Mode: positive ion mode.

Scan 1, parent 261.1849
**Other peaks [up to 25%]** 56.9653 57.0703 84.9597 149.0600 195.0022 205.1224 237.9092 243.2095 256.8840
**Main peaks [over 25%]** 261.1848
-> Tentative composition C17H25O2+. A better scan would help confirm this. tR 0.1 min.

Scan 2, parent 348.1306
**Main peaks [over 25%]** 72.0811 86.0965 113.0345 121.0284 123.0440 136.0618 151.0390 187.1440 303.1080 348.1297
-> Tentative composition C14H22NO9+. A better scan would help confirm this. (p = 0.79). tR 0.4 min.

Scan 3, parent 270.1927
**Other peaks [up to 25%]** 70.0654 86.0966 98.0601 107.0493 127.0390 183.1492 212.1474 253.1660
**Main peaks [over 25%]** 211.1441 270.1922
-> Fragment formulas: 253.1660 C12H21N4O2+, 211.1441 C11H19N2O2+, 183.1492 C10H19N2O+. Tentatively cyclo(L-Leu-Arg), CC(C)CC1NC(=O)C(CCCNC(=N)N)NC1=O or a related isomer (C12H23N5O2, [M+H]+). Likely class: Carboxylic acids and derivatives. (p = 0.50). tR 0.7 min.
Chance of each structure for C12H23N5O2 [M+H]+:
  cyclo(L-Leu-Arg), CC(C)CC1NC(=O)C(CCCNC(=N)N)NC1=O, p=36%
  CCC(C)C1NC(=O)C(CCCNC(=N)N)NC1=O (in silico), p=8%
  not listed, p=56%

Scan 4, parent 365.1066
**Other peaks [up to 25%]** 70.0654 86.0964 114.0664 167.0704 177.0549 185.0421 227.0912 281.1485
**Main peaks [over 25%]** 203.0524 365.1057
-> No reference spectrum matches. Formula: undetermined. By mass alone: 86.0964 C5H12N+, 70.0654 C4H8N+. Possible markers: 86.0964 (leucine or isoleucine immonium), 70.0654 (proline immonium). tR 0.7 min.

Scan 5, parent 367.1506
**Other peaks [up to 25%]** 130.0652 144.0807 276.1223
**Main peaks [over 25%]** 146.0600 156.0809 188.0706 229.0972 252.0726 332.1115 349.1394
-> The ion is C17H23N2O7+. (p = 0.96). tR 0.8 min.

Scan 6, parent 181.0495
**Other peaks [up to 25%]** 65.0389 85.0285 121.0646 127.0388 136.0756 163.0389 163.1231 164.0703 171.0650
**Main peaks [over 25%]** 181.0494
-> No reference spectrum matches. Formula: undetermined. Mass differences fit H2O to 163.0389. By mass alone: 85.0285 C4H5O2+, 65.0389 C5H5+. tR 0.8 min.

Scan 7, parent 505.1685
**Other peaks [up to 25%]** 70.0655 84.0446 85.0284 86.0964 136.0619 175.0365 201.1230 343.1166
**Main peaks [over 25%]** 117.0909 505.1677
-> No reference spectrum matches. Formula: undetermined. Mass differences fit C6H10O5 to 343.1166. By mass alone: 86.0964 C5H12N+, 85.0284 C4H5O2+, 70.0655 C4H8N+. Possible markers: 86.0964 (leucine or isoleucine immonium), 70.0655 (proline immonium). tR 0.8 min.

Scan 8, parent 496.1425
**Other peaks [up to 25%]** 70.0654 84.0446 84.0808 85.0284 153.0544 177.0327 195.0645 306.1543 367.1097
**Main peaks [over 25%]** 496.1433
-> C20H27NNaO12+; most likely C20H27NO12 as [M+Na]+. No structure assigned. Another ion of the same compound would help confirm this. (p = 0.74). tR 0.8 min.

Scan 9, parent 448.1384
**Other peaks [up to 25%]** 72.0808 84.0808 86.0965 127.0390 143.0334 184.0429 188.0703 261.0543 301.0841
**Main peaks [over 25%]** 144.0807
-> C17H26N3O9S+; most likely C17H25N3O9S as [M+H]+. No structure assigned. A better scan would help confirm this. (p = 0.76). tR 0.8 min.

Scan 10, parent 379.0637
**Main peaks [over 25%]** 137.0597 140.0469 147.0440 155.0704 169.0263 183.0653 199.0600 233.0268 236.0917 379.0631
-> Main product ions: 233.0268 C6H10NaO8+, 199.0600 C9H11O5+. [M+Na]+ of C15H16O10, probably Coumaroyl + C6H9O8, O=C(C=Cc1ccc(O)cc1)OC(C(=O)O)C(O)C(O)C(O)C(=O)O. (p = 0.76). tR 1.0 min.
Chance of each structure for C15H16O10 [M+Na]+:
  Coumaroyl + C6H9O8, O=C(C=Cc1ccc(O)cc1)OC(C(=O)O)C(O)C(O)C(O)C(=O)O, p=76%
  not listed, p=24%

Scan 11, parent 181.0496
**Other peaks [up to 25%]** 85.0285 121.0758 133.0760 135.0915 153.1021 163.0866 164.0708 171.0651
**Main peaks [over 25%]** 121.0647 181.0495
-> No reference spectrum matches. Formula: undetermined. By mass alone: 85.0285 C4H5O2+. tR 1.0 min.

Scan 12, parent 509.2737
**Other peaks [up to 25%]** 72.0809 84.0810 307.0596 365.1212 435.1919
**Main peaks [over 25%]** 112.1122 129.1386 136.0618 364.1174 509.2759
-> Tentative composition C28H37N4O5+. A better scan would help confirm this. (p = 0.69). tR 1.0 min.

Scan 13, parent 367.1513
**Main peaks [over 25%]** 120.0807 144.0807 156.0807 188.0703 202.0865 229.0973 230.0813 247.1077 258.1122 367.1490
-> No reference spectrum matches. Ranked ion formulas (unconfirmed): C17H23N2O7+ (95% of fragment height). By mass alone: 156.0807 C11H10N+, 144.0807 C10H10N+, 120.0807 C8H10N+. Possible markers: 120.0807 (phenylalanine immonium). tR 1.1 min.

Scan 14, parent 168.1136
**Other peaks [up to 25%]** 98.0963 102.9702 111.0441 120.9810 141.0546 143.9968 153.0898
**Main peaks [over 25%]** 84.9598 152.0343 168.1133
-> Tentative composition C8H14N3O+. The call may need more than this one scan. Some main peaks are unassigned, so the spectrum may be mixed. tR 1.2 min.

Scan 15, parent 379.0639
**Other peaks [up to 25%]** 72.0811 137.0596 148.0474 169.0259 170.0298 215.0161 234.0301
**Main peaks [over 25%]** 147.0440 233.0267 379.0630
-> Peaks explained: 233.0267 C6H10NaO8+, 169.0259 C9H6NaO2+, 147.0440 C9H7O2+. [M+Na]+ of C15H16O10; best candidate, uncertain: Coumaroyl + C6H9O8, O=C(C=Cc1ccc(O)cc1)OC(C(=O)O)C(O)C(O)C(O)C(=O)O. (p = 0.65). tR 1.2 min.
Chance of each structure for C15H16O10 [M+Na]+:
  Coumaroyl + C6H9O8, O=C(C=Cc1ccc(O)cc1)OC(C(=O)O)C(O)C(O)C(O)C(=O)O, p=65%
  not listed, p=35%

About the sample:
Organism or sample type: Mus musculus
Acquired on: Q Exactive
Preparation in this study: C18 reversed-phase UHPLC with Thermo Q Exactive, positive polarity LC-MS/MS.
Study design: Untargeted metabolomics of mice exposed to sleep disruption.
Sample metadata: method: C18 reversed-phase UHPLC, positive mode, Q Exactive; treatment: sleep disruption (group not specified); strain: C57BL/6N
Study: ONR MouseStudy
MassIVE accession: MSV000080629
